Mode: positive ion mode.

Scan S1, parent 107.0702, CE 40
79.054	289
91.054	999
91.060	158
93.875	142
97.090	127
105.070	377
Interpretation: Ion C4H11O3+, likely [M+H]+ of C4H10O3; structure open. Some main peaks are unassigned, so the spectrum may be mixed. Retention 1.2 min.

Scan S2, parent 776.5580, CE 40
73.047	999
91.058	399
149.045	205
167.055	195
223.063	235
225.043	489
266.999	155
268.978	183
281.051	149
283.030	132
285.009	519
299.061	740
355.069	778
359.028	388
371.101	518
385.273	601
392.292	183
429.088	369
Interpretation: Unassigned. The spectrum may be mixed. Retention 1.3 min.

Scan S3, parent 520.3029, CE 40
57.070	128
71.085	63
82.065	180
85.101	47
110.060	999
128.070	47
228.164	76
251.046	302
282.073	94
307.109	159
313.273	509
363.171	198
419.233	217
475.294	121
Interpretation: Small ions: 110.060 C6H8NO+, 82.065 C5H8N+, 71.085 C5H11+, 57.070 C4H9+. The spectrum may be mixed. Retention 1.3 min.

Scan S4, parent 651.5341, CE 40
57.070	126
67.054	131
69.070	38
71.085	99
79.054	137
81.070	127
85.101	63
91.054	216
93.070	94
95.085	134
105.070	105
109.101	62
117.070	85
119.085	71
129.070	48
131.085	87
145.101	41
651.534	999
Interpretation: Ion formula probably C43H71O4+. Retention 1.3 min.
Fragment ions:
- 651.534 = precursor
- 145.101 = C11H13+
- 131.085 = C10H11+
- 129.070 = C10H9+
- 119.085 = C9H11+
- 117.070 = C9H9+
- 109.101 = C8H13+
- 105.070 = C8H9+
- 95.085 = C7H11+
- 93.070 = C7H9+
- 91.054 = C7H7+
- 85.101 = C6H13+
- 81.070 = C6H9+
- 79.054 = C6H7+
- 71.085 = C5H11+
- 69.070 = C5H9+
- 67.054 = C5H7+
- 57.070 = C4H9+

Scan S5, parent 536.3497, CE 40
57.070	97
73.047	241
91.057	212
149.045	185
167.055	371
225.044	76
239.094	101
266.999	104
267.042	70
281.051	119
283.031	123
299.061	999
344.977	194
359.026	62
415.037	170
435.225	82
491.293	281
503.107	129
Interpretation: Small ions: 57.070 C4H9+. The spectrum may be mixed. Retention 1.2 min.

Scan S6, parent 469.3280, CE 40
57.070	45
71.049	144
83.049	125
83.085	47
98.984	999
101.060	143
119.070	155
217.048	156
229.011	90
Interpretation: Formula candidates: C23H50O7P+ (score 0.77, explains 73%); C28H46NaO4+ (score 0.22, explains 73%). If right, neutral C23H49O7P, [M+H]+. Assuming C23H50O7P+: fragment formulas: 217.048 C5H14O7P+, 119.070 C5H11O3+, 101.060 C5H9O2+, 98.984 H4O4P+, 83.085 C6H11+, 83.049 C5H7O+, 71.049 C4H7O+, 57.070 C4H9+. Retention 1.3 min.

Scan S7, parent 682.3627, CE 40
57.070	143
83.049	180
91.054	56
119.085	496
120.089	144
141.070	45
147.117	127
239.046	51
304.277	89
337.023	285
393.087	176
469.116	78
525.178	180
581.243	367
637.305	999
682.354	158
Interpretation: Losses from the precursor: C2H7N to 637.305. Small ions: 147.117 C11H15+, 119.085 C9H11+, 91.054 C7H7+, 83.049 C5H7O+, 57.070 C4H9+. Retention 1.3 min.

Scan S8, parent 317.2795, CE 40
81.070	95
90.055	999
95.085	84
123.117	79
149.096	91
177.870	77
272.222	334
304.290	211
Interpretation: Ion C17H37N2O3+, likely [M+NH4]+ of C17H33NO3; structure open. Likely class: Carboxylic acids and derivatives. Estimated probability 0.86. Retention 1.3 min.
Fragment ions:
- 272.222 = C15H30NO3+ loss of C2H7N
- 149.096 = C10H13O+
- 123.117 = C9H15+
- 95.085 = C7H11+
- 90.055 = C3H8NO2+
- 81.070 = C6H9+

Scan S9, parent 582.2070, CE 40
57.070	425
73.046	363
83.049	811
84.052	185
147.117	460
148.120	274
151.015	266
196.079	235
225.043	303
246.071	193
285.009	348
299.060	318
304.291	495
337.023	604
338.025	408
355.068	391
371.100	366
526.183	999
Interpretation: Small ions: 147.117 C11H15+, 83.049 C5H7O+, 57.070 C4H9+. Retention 1.3 min.

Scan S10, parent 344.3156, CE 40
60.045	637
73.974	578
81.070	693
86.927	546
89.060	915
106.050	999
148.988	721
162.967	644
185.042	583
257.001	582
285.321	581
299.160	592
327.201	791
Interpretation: The ion is C20H42NO3+. Some main peaks are unassigned, so the spectrum may be mixed. Retention 1.3 min.

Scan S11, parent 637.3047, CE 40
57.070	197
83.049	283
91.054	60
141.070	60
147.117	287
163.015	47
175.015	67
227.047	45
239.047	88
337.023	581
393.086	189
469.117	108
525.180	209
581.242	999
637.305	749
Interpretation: Ion formula probably C33H51O8P2+. Estimated probability 0.66. Retention 1.3 min.
Candidates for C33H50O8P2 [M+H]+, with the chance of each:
- CC(C)(C)c1ccc(OP2(=O)OCC3(CO2)COP(=O)(Oc2ccc(C(C)(C)C)cc2C(C)(C)C)OC3)c(C(C)(C)C)c1, p=0.49
- other, p=0.51
Fragment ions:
- 637.305 = precursor
- 581.242 = C29H43O8P2+ loss of C4H8
- 525.180 = C25H35O8P2+
- 469.117 = C21H27O8P2+
- 393.086 = C15H23O8P2+
- 337.023 = C11H15O8P2+
- 239.047 = C11H12O4P+
- 227.047 = C10H12O4P+
- 175.015 = C6H8O4P+
- 163.015 = C5H8O4P+
- 147.117 = C11H15+
- 141.070 = C11H9+
- 91.054 = C7H7+
- 83.049 = C5H7O+
- 57.070 = C4H9+

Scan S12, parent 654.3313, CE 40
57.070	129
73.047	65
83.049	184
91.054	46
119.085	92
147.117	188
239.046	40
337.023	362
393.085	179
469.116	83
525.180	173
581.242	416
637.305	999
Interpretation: Tentatively CC(C)(C)c1ccc(OP2(=O)OCC3(CO2)COP(=O)(Oc2ccc(C(C)(C)C)cc2C(C)(C)C)OC3)c(C(C)(C)C)c1 (C33H50O8P2, [M+NH4]+). Estimated probability 0.51. Retention 1.3 min.
Candidates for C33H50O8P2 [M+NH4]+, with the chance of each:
- CC(C)(C)c1ccc(OP2(=O)OCC3(CO2)COP(=O)(Oc2ccc(C(C)(C)C)cc2C(C)(C)C)OC3)c(C(C)(C)C)c1, p=0.51
- other, p=0.49
Fragment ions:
- 637.305 = C33H51O8P2+ loss of NH3
- 581.242 = C29H43O8P2+ loss of C4H11N
- 525.180 = C25H35O8P2+
- 469.116 = C21H27O8P2+
- 393.085 = C15H23O8P2+
- 337.023 = C11H15O8P2+
- 239.046 = C11H12O4P+
- 147.117 = C11H15+
- 119.085 = C9H11+
- 91.054 = C7H7+
- 83.049 = C5H7O+
- 57.070 = C4H9+

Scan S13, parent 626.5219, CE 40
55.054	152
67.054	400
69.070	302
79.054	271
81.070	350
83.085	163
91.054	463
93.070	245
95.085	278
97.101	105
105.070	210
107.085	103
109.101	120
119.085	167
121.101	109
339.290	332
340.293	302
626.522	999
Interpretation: Ion formula probably C41H69O4+. Retention 1.3 min.

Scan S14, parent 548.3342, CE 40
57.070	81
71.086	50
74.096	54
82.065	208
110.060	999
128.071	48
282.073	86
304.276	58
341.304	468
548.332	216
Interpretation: Formula candidates: C27H51NO8P+ (score 0.84, explains 92%); C32H47NNaO5+ (score 0.12, explains 92%). If right, neutral C27H50NO8P, [M+H]+. Assuming C27H51NO8P+: fragments: 341.304 C21H41O3+, 282.073 C9H17NO7P+, 128.071 C6H10NO2+, 110.060 C6H8NO+, 82.065 C5H8N+, 74.096 C4H12N+, 71.086 C5H11+, 57.070 C4H9+. Retention 1.2 min.

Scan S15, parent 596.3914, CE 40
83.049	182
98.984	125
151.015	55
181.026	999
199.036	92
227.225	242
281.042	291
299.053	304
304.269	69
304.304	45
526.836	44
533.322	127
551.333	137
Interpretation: Formula candidates: C29H59NO9P+ (score 0.84, explains 77%). If right, neutral C29H58NO9P, [M+H]+. Assuming C29H59NO9P+: fragment formulas: 551.333 C27H52O9P+, 533.322 C27H50O8P+, 299.053 C9H16O9P+, 281.042 C9H14O8P+, 199.036 C5H12O6P+, 181.026 C5H10O5P+, 151.015 C4H8O4P+, 98.984 H4O4P+, 83.049 C5H7O+. Losses from the precursor: C2H7N to 551.333. Retention 1.3 min.

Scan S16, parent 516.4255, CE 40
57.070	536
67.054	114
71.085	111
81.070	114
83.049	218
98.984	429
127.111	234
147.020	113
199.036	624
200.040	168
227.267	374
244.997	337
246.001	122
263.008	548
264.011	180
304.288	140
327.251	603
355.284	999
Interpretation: Ion C29H58NO6+, likely [M+NH4]+ of C29H54O6; structure open. Retention 1.3 min.

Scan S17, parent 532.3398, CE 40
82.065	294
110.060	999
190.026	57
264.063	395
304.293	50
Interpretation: Formula candidates: C27H51NO7P+ (score 0.86, explains 83%). If right, neutral C27H50NO7P, [M+H]+. Assuming C27H51NO7P+: peaks explained: 264.063 C9H15NO6P+, 190.026 C6H9NO4P+, 110.060 C6H8NO+, 82.065 C5H8N+. Retention 1.3 min.

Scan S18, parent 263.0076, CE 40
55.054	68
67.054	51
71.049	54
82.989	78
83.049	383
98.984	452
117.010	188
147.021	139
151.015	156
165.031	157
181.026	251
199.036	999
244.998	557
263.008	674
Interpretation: Formula candidates: C5H13O8P2+ (score 0.87, explains 86%); C11H9ClNaO4+ (score 0.10, explains 97%). If right, neutral C5H12O8P2, [M+H]+. Assuming C5H13O8P2+: assigned ions: 244.998 C5H11O7P2+, 181.026 C5H10O5P+, 165.031 C5H10O4P+, 151.015 C4H8O4P+, 98.984 H4O4P+, 83.049 C5H7O+, 82.989 H4O3P+, 71.049 C4H7O+, 67.054 C5H7+, 55.054 C4H7+. Losses from the precursor: H2O to 244.998, H3PO4 to 165.031. Retention 1.3 min.

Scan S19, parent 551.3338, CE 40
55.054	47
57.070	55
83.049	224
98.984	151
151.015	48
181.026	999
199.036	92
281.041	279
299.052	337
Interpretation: Formula candidates: C27H52O9P+ (score 0.77, explains 97%); C32H48NaO6+ (score 0.12, explains 97%); C29H52KO7+ (score 0.11, explains 92%). If right, neutral C27H51O9P, [M+H]+. Assuming C27H52O9P+: fragment formulas: 299.052 C9H16O9P+, 281.041 C9H14O8P+, 199.036 C5H12O6P+, 181.026 C5H10O5P+, 151.015 C4H8O4P+, 98.984 H4O4P+, 83.049 C5H7O+, 57.070 C4H9+, 55.054 C4H7+. Retention 1.3 min.

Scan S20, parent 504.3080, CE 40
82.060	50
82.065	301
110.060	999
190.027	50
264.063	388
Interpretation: Formula candidates: C25H47NO7P+ (score 0.82, explains 79%). If right, neutral C25H46NO7P, [M+H]+. Assuming C25H47NO7P+: assigned ions: 264.063 C9H15NO6P+, 190.027 C6H9NO4P+, 110.060 C6H8NO+, 82.065 C5H8N+. Retention 1.3 min.

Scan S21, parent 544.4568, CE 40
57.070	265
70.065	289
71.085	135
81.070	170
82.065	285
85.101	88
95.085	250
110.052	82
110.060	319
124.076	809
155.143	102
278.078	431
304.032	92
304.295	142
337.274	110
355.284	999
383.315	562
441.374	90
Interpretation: Ion formula probably C31H62NO6+. Likely class: Glycerolipids. Estimated probability 0.87. Retention 1.3 min.
Fragment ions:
- 383.315 = C23H43O4+
- 355.284 = C21H39O4+
- 155.143 = C10H19O+
- 95.085 = C7H11+
- 85.101 = C6H13+
- 81.070 = C6H9+
- 71.085 = C5H11+
- 57.070 = C4H9+

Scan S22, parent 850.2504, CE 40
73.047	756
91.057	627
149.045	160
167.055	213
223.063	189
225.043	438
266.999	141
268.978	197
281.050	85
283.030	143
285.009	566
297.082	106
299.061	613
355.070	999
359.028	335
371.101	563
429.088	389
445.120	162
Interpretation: Likely siloxane background ion. Estimated probability 0.95. Retention 1.3 min.

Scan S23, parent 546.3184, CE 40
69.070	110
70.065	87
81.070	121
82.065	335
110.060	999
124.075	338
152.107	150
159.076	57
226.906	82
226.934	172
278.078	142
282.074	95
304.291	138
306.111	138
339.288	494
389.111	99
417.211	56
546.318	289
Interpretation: Small ions: 159.076 C6H11N2O3+, 152.107 C9H14NO+, 124.075 C7H10NO+, 110.060 C6H8NO+, 82.065 C5H8N+, 81.070 C6H9+, 70.065 C4H8N+, 69.070 C5H9+. The spectrum may be mixed. Retention 1.3 min.

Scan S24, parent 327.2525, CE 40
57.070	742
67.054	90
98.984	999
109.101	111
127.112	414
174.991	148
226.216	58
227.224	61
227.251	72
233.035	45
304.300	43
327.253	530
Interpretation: The ion is C19H35O4+. Possibly formed in the source. Estimated probability 0.96. The spectrum may be mixed. Retention 1.2 min.
Fragment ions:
- 327.253 = precursor
- 127.112 = C8H15O+
- 109.101 = C8H13+
- 67.054 = C5H7+
- 57.070 = C4H9+

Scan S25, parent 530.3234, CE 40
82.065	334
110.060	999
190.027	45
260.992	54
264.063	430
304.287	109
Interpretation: Small ions: 110.060 C6H8NO+, 82.065 C5H8N+. Retention 1.3 min.

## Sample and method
Mass spectrometer: Thermo Q Exactive HF-X Orbitrap
Run type: pooled QC
Method: data-dependent MS/MS, positive mode
Run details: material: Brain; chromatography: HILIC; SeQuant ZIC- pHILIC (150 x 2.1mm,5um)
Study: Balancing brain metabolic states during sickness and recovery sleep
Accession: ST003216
